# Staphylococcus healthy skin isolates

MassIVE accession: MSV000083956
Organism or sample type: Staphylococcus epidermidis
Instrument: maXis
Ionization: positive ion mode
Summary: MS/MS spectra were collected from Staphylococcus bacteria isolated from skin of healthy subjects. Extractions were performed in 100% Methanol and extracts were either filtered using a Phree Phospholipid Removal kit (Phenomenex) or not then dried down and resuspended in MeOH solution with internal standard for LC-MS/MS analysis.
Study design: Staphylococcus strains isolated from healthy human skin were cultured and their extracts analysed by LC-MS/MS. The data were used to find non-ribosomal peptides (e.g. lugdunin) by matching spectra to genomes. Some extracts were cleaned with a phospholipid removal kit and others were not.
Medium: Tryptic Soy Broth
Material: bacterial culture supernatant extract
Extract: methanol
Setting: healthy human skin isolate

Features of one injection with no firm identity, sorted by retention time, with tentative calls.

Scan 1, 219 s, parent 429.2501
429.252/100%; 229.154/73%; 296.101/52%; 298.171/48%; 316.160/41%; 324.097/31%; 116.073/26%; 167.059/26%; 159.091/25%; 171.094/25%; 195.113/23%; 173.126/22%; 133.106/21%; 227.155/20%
Unassigned.

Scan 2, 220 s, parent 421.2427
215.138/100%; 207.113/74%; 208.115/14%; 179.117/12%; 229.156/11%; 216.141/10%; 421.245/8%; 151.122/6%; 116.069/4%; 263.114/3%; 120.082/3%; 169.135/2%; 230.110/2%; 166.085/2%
C21H33N4O5+; most likely C21H32N4O5 as [M+H]+. No structure assigned. Likely class: Carboxylic acids and derivatives. This scan alone may not settle the call. (p = 0.77).
Assigned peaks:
151.122 C9H15N2+
179.117 C10H15N2O+
207.113 C11H15N2O2+
215.138 C10H19N2O3+
421.245 C21H33N4O5+ precursor

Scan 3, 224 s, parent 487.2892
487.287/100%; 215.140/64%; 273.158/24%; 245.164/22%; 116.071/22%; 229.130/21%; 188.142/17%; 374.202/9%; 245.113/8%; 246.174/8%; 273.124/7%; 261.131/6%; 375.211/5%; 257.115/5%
C26H39N4O5+; most likely C26H38N4O5 as [M+H]+. No structure assigned. This scan alone may not settle the call. (p = 0.73).
Assigned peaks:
116.071 C5H10NO2+
188.142 C13H18N+
215.140 C10H19N2O3+
245.113 C10H17N2O5+
245.164 C15H21N2O+
273.124 C15H17N2O3+
487.287 C26H39N4O5+ precursor

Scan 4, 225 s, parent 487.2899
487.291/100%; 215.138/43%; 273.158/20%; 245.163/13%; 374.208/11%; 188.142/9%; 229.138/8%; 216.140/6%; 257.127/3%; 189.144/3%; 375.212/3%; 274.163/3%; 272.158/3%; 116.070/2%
C26H39N4O5+; most likely C26H38N4O5 as [M+H]+. No structure assigned. (p = 0.76).
Assigned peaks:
116.070 C5H10NO2+
188.142 C13H18N+
215.138 C10H19N2O3+
272.158 C12H22N3O4+
487.291 C26H39N4O5+ precursor

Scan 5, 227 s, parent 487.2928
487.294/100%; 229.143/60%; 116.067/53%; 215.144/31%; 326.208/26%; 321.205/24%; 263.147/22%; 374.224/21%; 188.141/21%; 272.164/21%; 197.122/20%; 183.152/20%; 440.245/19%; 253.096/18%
C26H39N4O5+; most likely C26H38N4O5 as [M+H]+. No structure assigned. This scan alone may not settle the call. (p = 0.73).
Assigned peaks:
215.144 C15H19O+
253.096 C15H13N2O2+
272.164 C17H22NO2+
374.224 C24H28N3O+ loss of C2H11NO4
487.294 C26H39N4O5+ precursor

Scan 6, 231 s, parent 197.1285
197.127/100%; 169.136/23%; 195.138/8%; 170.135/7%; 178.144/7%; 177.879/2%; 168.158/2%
Ion formula probably C10H17N2O2+. This scan alone may not settle the call.

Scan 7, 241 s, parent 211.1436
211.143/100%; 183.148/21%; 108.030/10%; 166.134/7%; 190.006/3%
C11H19N2O2+; most likely C11H18N2O2 as [M+H]+. No structure assigned. Likely class: Carboxylic acids and derivatives. (p = 0.78).
Assigned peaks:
183.148 C10H19N2O+ loss of CO
211.143 C11H19N2O2+ precursor
Ranked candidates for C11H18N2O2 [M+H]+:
Cyclo(proline-leucine), CC(C)CC1NC(=O)C2CCCN2C1=O, p=30%
not listed, p=70%

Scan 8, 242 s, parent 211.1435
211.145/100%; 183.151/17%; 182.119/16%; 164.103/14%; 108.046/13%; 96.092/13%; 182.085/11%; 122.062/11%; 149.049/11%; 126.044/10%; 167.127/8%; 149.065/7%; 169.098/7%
Ion formula probably C11H19N2O2+. This scan alone may not settle the call. (p = 0.72).
Assigned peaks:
108.046 C6H6NO+ loss of C5H13NO
169.098 C8H13N2O2+ loss of C3H6
182.119 C10H16NO2+ loss of CH3N
183.151 C10H19N2O+ loss of CO
211.145 C11H19N2O2+ precursor
Ranked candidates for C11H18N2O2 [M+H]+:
Cyclo(proline-leucine), CC(C)CC1NC(=O)C2CCCN2C1=O, p=13%
not listed, p=87%

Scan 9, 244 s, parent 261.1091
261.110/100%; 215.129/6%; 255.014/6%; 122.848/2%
Ion formula probably C15H17O4+. This scan alone may not settle the call.

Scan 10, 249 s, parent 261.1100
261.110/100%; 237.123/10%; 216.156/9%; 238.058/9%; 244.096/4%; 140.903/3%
Ion formula probably C15H17O4+. This scan alone may not settle the call.

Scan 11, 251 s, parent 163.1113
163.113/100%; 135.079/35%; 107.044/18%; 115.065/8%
C11H15O+; most likely C11H14O as [M+H]+. No structure assigned. (p = 0.89).
Assigned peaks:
135.079 C9H11O+ loss of C2H4
163.113 C11H15O+ precursor
Ranked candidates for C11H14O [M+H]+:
2-ethyl-3,4-dihydro-2H-chromene, CCC1CCc2ccccc2O1, p=8%
1-ethoxy-2-prop-2-enylbenzene, C=CCc1ccccc1OCC, p=6%
5-ethoxy-2,3-dihydro-1H-indene, CCOc1ccc2c(c1)CCC2, p=6%
1-ethoxy-4-prop-2-enylbenzene, C=CCc1ccc(OCC)cc1, p=5%
1-cyclopropyl-4-ethoxybenzene, CCOc1ccc(C2CC2)cc1, p=4%
not listed, p=71%

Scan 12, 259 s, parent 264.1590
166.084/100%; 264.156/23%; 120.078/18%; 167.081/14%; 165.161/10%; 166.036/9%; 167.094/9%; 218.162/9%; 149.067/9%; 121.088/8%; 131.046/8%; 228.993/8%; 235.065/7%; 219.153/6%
Ion formula probably C15H22NO3+. Much of the strong signal is not assigned to this ion.

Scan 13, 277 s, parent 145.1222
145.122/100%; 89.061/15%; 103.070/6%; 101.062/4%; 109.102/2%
C8H17O2+; most likely C8H16O2 as [M+H]+. No structure assigned. (p = 0.86).
Assigned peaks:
109.102 C8H13+ loss of 2 H2O
145.122 C8H17O2+ precursor
Ranked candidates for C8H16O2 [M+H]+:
Isobutyl butyrate, CCCC(=O)OCC(C)C, p=34%
Methyl heptanoate, CCCCCCC(=O)OC, p=15%
octanoate, CCCCCCCC(=O)O, p=11%
Isobutyl isobutyrate, CC(C)COC(=O)C(C)C, p=7%
not listed, p=33%

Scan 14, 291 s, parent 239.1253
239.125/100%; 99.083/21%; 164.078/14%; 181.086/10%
Composition C11H20NaO4+; not identified further. Another ion of the same compound would help confirm this.

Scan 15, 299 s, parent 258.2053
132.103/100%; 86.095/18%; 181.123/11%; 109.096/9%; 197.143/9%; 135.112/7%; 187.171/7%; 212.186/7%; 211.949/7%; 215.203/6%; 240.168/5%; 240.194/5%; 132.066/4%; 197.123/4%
Ranked ion formulas (unconfirmed): C14H28NO3+, score 0.91. If right, neutral C14H27NO3, [M+H]+. Assuming C14H28NO3+: assigned ions: 240.194 C14H26NO2+, 215.203 C13H27O2+, 187.171 C11H23O2+, 181.123 C11H17O2+, 132.103 C6H14NO2+, 132.066 C5H10NO3+, 86.095 C5H12N+.

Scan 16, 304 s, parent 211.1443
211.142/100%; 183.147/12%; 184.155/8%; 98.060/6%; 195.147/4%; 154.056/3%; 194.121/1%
C11H19N2O2+; most likely C11H18N2O2 as [M+H]+. No structure assigned. Likely class: Carboxylic acids and derivatives. (p = 0.88).
Assigned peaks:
98.060 C5H8NO+ loss of C6H11NO
183.147 C10H19N2O+ loss of CO
211.142 C11H19N2O2+ precursor
Ranked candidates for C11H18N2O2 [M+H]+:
Cyclo(proline-leucine), CC(C)CC1NC(=O)C2CCCN2C1=O, p=35%
not listed, p=65%

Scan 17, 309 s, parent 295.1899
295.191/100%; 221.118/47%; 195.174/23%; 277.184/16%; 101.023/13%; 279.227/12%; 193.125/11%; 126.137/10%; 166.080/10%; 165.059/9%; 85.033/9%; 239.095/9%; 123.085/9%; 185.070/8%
Ion formula probably C17H27O4+.

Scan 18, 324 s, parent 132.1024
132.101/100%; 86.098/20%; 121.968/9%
Composition C6H14NO2+; not identified further. This scan alone may not settle the call.

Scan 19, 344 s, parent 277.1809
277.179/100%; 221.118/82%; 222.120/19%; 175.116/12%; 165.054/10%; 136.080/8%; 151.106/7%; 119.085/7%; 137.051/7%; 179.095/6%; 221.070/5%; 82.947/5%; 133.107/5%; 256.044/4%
Ion formula probably C17H25O3+. This scan alone may not settle the call. (p = 0.81).
Assigned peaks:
119.085 C9H11+ loss of C8H14O3
165.054 C9H9O3+ loss of C8H16
221.118 C13H17O3+ loss of C4H8
277.179 C17H25O3+ precursor

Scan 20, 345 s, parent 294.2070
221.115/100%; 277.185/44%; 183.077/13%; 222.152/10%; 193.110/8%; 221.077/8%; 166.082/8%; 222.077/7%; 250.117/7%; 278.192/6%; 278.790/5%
Composition C17H28NO3+; not identified further. This scan alone may not settle the call. (p = 0.98).
Assigned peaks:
221.115 C13H17O3+ loss of C4H11N

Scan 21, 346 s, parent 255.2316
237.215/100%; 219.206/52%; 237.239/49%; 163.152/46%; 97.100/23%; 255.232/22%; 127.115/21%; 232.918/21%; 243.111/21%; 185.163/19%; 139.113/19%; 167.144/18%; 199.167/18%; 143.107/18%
C16H31O2+; most likely C16H30O2 as [M+H]+. No structure assigned. Much of the strong signal is not assigned to this ion.

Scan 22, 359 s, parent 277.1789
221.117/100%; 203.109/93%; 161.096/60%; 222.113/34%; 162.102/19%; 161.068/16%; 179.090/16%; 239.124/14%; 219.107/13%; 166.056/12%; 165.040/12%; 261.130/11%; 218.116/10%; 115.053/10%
Ion formula probably C17H25O3+. (p = 0.80).
Assigned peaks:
115.053 C9H7+ loss of C8H18O3
161.096 C11H13O+ loss of C6H12O2
203.109 C13H15O2+ loss of C4H10O
221.117 C13H17O3+ loss of C4H8

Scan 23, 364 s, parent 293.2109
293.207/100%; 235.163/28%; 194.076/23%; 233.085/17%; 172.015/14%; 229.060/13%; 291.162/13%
Ion formula probably C18H29O3+. This scan alone may not settle the call.

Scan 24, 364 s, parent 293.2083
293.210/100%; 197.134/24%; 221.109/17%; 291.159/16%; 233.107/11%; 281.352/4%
Ion formula probably C18H29O3+. This scan alone may not settle the call.

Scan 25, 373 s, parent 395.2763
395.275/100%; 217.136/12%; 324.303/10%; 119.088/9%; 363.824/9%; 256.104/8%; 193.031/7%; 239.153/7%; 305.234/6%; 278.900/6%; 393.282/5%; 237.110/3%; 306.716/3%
Ion formula probably C21H40NaO5+. Another ion of the same compound would help confirm this.

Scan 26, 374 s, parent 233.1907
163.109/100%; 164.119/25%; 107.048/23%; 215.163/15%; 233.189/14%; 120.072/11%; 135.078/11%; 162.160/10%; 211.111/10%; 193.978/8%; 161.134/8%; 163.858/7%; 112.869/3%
Composition C16H25O+; not identified further. This scan alone may not settle the call. Much of the strong signal is not assigned to this ion.

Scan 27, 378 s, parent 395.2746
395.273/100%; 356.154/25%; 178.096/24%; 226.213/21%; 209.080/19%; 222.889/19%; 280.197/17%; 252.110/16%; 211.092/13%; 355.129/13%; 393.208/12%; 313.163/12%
Ion formula probably C21H40NaO5+. Another ion of the same compound would help confirm this.

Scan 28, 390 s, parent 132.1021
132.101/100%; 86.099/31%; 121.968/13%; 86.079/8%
Composition C6H14NO2+; not identified further.

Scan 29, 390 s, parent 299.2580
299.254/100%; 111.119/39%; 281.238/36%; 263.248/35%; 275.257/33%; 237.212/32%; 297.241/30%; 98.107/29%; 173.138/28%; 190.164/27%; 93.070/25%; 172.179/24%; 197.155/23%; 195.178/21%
Composition C18H35O3+; not identified further. This scan alone may not settle the call.
